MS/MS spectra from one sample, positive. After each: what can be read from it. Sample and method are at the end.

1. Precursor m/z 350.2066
81.0693	9	C6H9+
99.0433	11	C5H7O2+
102.0904	9	C5H12NO+
123.1168	31	C9H15+
145.0494	51	C6H9O4+
159.0636	11
202.1070	100	C9H16NO4+
203.1092	11
216.1219	29	C10H18NO4+
228.1243	10	C14H16N2O+•
Assignment: Ion C18H28N3O4+, likely [M+H]+ of C18H27N3O4; structure open. This scan alone may not settle the call. tR 3.2 min.
Structure candidates for C18H27N3O4 [M+H]+, most likely first: Leu-Ala-Phe, CC(C)CC(N)C(=O)NC(C)C(=O)NC(Cc1ccccc1)C(=O)O 6%; Phe-Ala-Ile, CCC(C)C(NC(=O)C(C)NC(=O)C(N)Cc1ccccc1)C(=O)O 6%; Phe-Ile-Ala, CCC(C)C(NC(=O)C(N)Cc1ccccc1)C(=O)NC(C)C(=O)O 4%; Ala-Phe-Leu, CC(C)CC(NC(=O)C(Cc1ccccc1)NC(=O)C(C)N)C(=O)O 4%; Phe-Leu-Ala, CC(C)CC(NC(=O)C(N)Cc1ccccc1)C(=O)NC(C)C(=O)O 4%; something else 76%

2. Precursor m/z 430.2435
84.0816	7	C5H10N+ tetrahydropyridinium (piperidine type)
99.0443	8	C5H7O2+
102.0908	6	C5H12NO+
115.0390	14	C5H7O3+ from *C(=O)CCC(=O)OC
123.1160	16	C9H15+
159.0647	39	C7H11O4+ from *CCOC(=O)CCC(=O)OC
202.1057	9
216.1225	100	C10H18NO4+
217.1260	14
430.2456	9	precursor
Assignment: Likely COC(=O)CCC(=O)OCCN1C(C)(C)CC(OC(=O)CCC(=O)OC)CC1(C)C (C21H35NO8, [M+H]+). Class: Carboxylic acids and derivatives. tR 3.4 min.
Structure candidates for C21H35NO8 [M+H]+, most likely first: COC(=O)CCC(=O)OCCN1C(C)(C)CC(OC(=O)CCC(=O)OC)CC1(C)C 78%; something else 22%

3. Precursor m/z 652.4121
89.0593	70	C4H9O2+
120.0807	16
129.1015	17
131.0674	15
133.0852	100	C6H13O3+
177.1117	34	C8H17O4+
201.1240	17
635.3825	20	C28H59O15+ (loss of NH3)
649.2671	31
650.2745	32
Assignment: Tentatively HO-PEG14-OH, OCCOCCOCCOCCOCCOCCOCCOCCOCCOCCOCCOCCOCCOCCO (C28H58O15, [M+NH4]+). Class: Organooxygen compounds. tR 3.5 min.
Structure candidates for C28H58O15 [M+NH4]+, most likely first: HO-PEG14-OH, OCCOCCOCCOCCOCCOCCOCCOCCOCCOCCOCCOCCOCCOCCO 66%; something else 34%

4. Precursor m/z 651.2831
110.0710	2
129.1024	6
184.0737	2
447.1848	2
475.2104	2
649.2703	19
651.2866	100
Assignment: Small ions: 129.1024 C6H13N2O+. Tentative formulas, best first: C40H40N2NaO5+, score 0.31. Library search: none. tR 3.6 min.

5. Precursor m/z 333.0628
137.0440	8
156.0136	7
156.0768	11	C6H10N3O2+
177.0481	5	C9H9N2S+
231.9992	4
241.0995	4
283.1145	4
311.0888	6
331.2056	4
333.0630	100	precursor
Assignment: [M+Na]+ of C12H14N4O4S; probably Sulfadimethoxine, COc1cc(NS(=O)(=O)c2ccc(N)cc2)nc(OC)n1 or a near isomer. Class: Benzene and substituted derivatives. This scan alone may not settle the call. tR 3.8 min.
Structure candidates for C12H14N4O4S [M+Na]+, most likely first: Sulfadimethoxine, COc1cc(NS(=O)(=O)c2ccc(N)cc2)nc(OC)n1 29%; sulphamoprine, COc1cc(OC)nc(NS(=O)(=O)c2ccc(N)cc2)n1 3%; something else 68%

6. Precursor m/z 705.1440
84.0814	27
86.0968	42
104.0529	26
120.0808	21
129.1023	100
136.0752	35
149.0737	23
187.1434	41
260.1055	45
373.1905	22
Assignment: Small ions: 120.0808 C8H10N+, 86.0968 C5H12N+, 84.0814 C5H10N+. Formula: undetermined. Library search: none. tR 3.9 min.

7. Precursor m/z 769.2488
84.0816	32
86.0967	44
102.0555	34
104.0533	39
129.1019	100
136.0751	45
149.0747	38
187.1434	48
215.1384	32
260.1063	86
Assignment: Small ions: 102.0555 C4H8NO2+, 86.0967 C5H12N+, 84.0816 C5H10N+. Formula: undetermined. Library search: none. tR 3.9 min.

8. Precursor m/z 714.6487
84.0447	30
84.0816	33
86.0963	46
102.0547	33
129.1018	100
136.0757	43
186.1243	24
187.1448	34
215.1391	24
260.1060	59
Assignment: Small ions: 102.0547 C4H8NO2+, 86.0963 C5H12N+, 84.0816 C5H10N+, 84.0447 C4H6NO+. Formula: undetermined. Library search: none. tR 3.9 min.

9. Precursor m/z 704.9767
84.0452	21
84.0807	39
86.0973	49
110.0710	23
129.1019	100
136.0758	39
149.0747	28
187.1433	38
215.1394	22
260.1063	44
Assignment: Small ions: 136.0758 C8H10NO+, 86.0973 C5H12N+, 84.0807 C5H10N+, 84.0452 C4H6NO+. Formula: undetermined. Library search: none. tR 3.9 min.

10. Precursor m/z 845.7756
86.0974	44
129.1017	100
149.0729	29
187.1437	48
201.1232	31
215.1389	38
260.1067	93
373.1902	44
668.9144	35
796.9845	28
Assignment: Formula: undetermined. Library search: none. tR 3.9 min.

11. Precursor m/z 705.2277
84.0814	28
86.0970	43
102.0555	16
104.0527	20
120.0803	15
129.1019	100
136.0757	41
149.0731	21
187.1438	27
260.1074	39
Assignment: Small ions: 120.0803 C8H10N+, 102.0555 C4H8NO2+, 86.0970 C5H12N+, 84.0814 C5H10N+. Formula: undetermined. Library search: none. tR 4.0 min.

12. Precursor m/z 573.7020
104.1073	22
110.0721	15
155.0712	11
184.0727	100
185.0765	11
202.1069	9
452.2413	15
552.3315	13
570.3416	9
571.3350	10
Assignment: Small ions: 104.1073 C5H14NO+. Formula: undetermined. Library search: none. tR 4.0 min.

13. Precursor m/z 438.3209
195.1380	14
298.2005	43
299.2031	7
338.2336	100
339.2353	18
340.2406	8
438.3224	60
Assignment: Tentative formulas, best first: C25H44NO5+, score 0.66. Assuming C25H44NO5+: fragment formulas: 338.2336 C19H32NO4+, 298.2005 C16H28NO4+, 195.1380 C12H19O2+. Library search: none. tR 4.5 min.

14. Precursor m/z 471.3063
81.0706	6	C6H9+
102.0912	100	C5H12NO+
103.0937	10
123.1169	31	C9H15+
128.1062	9	C7H14NO+
184.1679	6
302.1966	4	C15H28NO5+
471.3059	45	precursor
Assignment: Ion C24H43N2O7+, likely [M+H]+ of C24H42N2O7; structure open. tR 4.6 min.

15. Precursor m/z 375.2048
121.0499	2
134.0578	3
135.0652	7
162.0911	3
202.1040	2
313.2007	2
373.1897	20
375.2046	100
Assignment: Best ion formula, uncertain: C24H27N2O2+. This scan alone may not settle the call. tR 4.7 min.

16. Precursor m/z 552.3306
104.1081	15
124.9992	6	C2H6O4P+
184.0730	100
185.0781	9
211.0969	5	C11H15O4+
258.1056	6
534.3193	9	C26H49NO8P+ (loss of H2O)
552.3258	12	precursor
Assignment: Tentatively the lipid LPC 18:2;O2 (C26H50NO9P, [M+H]+). tR 4.7 min.

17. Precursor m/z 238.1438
95.0853	5	C7H11+
108.0819	8
109.0673	6
119.0876	5
135.0826	6
136.1116	41	C9H14N+
148.0764	12	C9H10NO+ (loss of C4H10O2)
178.1220	100	C11H16NO+ (loss of C2H4O2)
179.1255	13
238.1451	8	precursor
Assignment: Ion C13H20NO3+, likely [M+H]+ of C13H19NO3; structure open. tR 4.9 min.

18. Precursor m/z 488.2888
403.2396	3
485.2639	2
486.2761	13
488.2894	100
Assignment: Best ion formula, uncertain: C28H39N3NaO3+. This scan alone may not settle the call. tR 5.0 min.

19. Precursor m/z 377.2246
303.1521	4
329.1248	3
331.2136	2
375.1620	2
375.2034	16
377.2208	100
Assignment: Best ion formula, uncertain: C24H29N2O2+. This scan alone may not settle the call. tR 5.0 min.

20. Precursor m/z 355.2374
98.0605	28	C5H8NO+
124.0760	87	C7H10NO+
129.0689	17	C10H9+
131.0842	9
143.0861	10	C11H11+
157.1010	28	C12H13+
159.1172	74	C12H15+
185.1323	100	C14H17+
186.1348	12
270.1883	15
Assignment: Best ion formula, uncertain: C22H31N2O2+. tR 5.1 min.

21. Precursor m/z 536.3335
104.1072	23	C5H14NO+
124.9987	4	C2H6O4P+
184.0725	100
185.0759	5
500.3129	6	C26H47NO6P+ (loss of 2 H2O)
518.3275	27
519.3289	8
Assignment: Ion C26H51NO8P+, likely [M+H]+ of C26H50NO8P; structure open. Class: Glycerophospholipids. tR 5.2 min.

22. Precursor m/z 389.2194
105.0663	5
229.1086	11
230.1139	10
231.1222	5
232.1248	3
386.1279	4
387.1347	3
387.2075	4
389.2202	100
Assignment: Best ion formula, uncertain: C21H25N8+. This scan alone may not settle the call. tR 5.3 min.

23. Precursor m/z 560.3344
86.0959	6	C5H12N+
104.1067	21	C5H14NO+
124.9974	4
131.0844	5	C10H11+
184.0733	100
185.0745	7
258.1098	7	C8H21NO6P+
542.3220	33	C28H49NO7P+ (loss of H2O)
543.3310	9
544.3328	5
Assignment: Ion C28H51NO8P+, likely [M+H]+ of C28H50NO8P; structure open. Class: Glycerophospholipids. tR 5.4 min.

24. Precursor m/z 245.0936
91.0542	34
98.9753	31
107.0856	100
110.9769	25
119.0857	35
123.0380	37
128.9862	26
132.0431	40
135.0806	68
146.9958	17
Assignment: Small ions: 135.0806 C9H11O+, 119.0857 C9H11+, 107.0856 C8H11+, 91.0542 C7H7+. Formula: undetermined. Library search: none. tR 5.7 min.

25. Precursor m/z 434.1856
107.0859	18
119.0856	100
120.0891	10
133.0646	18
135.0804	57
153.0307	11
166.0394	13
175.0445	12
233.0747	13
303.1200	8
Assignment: Small ions: 119.0856 C9H11+, 107.0859 C8H11+. Formula: undetermined. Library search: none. tR 5.7 min.

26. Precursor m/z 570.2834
88.0380	13
91.0554	8
98.9847	15	H4O4P+
106.0497	8	C3H8NO3+
131.0865	13
155.0112	10	C3H8O5P+
173.0218	20	C3H10O6P+
184.0737	100
385.2740	58	C25H37O3+
386.2761	15
Assignment: Probably LPS 22:6, C28H44NO9P, as [M+H]+. tR 6.1 min.

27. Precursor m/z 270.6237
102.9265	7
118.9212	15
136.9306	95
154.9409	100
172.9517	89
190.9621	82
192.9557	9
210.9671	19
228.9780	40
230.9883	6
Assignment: Reads as inorganic or metal-containing ion. tR 6.2 min.

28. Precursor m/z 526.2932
119.0858	11	C9H11+
131.0860	11	C10H11+
195.0034	11
354.2816	17
361.2750	11	C23H37O3+
385.2743	83	C25H37O3+
386.2776	24
463.2217	13	C25H36O6P+ (loss of C2H9NO)
481.2329	100	C25H38O7P+ (loss of C2H7N)
482.2341	23
Assignment: Best ion formula, uncertain: C27H45NO7P+. Class: Glycerophospholipids. tR 6.2 min.

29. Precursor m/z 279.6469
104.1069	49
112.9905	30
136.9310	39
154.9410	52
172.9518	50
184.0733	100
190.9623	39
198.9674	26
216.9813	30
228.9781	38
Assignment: Formula: undetermined. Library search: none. tR 6.2 min.

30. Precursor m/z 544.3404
86.0969	5	C5H12N+
104.1070	28	C5H14NO+
125.0000	6	C2H6O4P+
184.0732	100
185.0757	6
483.2484	12
544.3409	17	precursor
Assignment: Probably LPC 20:4, C28H50NO7P, as [M+H]+. tR 6.2 min.

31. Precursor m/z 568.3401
86.0975	8
104.1071	33	C5H14NO+
146.9818	5
184.0736	100
185.0773	9
385.2721	6
507.2482	47
508.2483	11
566.3249	7
568.3425	16	precursor
Assignment: Probably LPC 22:6, C30H50NO7P, as [M+H]+. tR 6.3 min.

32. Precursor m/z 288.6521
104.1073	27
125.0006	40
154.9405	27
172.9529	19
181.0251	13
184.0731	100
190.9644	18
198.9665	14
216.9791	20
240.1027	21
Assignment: Formula: undetermined. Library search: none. tR 6.3 min.

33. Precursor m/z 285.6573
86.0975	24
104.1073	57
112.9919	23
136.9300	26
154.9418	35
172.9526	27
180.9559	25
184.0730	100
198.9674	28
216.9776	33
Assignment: Reads as inorganic or metal-containing ion. This scan alone may not settle the call. tR 6.4 min.

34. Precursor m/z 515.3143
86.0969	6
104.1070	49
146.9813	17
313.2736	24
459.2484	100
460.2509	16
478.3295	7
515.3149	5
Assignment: Small ions: 104.1070 C5H14NO+, 86.0969 C5H12N+. Formula: undetermined. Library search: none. tR 6.4 min.

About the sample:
Organism: Mus musculus
Mass spectrometer: impact
Study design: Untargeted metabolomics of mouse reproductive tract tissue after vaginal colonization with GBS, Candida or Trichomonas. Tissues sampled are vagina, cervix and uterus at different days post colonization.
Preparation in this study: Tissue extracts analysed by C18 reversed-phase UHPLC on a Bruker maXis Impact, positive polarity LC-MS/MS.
Material: uterus
Method: C18 RP-UHPLC positive maXis Impact
Treatment: Trichomonas colonization
Keywords: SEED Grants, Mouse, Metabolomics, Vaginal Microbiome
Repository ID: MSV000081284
